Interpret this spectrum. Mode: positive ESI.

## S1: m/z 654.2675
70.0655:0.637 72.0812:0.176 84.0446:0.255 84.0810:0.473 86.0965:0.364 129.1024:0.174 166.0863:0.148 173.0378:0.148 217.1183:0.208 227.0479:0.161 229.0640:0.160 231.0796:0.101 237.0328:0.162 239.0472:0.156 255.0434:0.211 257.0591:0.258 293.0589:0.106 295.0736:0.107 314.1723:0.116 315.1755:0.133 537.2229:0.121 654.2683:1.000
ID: Small ions: 129.1024 C6H13N2O+, 86.0965 C5H12N+, 84.0810 C5H10N+, 84.0446 C4H6NO+, 72.0812 C4H10N+, 70.0655 C4H8N+. Commonly read as 86.0965 (leucine or isoleucine immonium), 84.0810 (lysine or pipecolate immonium), 84.0446 (glutamate or glutamine fragment), though other structures fit. No confident formula. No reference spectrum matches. Eluted at 142 s.

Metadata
Species named by the depositors: Bacteria
Acquired on: Q Exactive
Study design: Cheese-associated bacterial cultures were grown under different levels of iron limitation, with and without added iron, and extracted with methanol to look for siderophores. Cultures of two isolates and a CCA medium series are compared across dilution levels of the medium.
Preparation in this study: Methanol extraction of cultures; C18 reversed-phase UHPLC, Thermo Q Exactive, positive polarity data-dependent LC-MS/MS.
Strain: JB182
Project: Cheese culture extracts 20190516
Keywords: cheese, bacteria, siderophore
Accession: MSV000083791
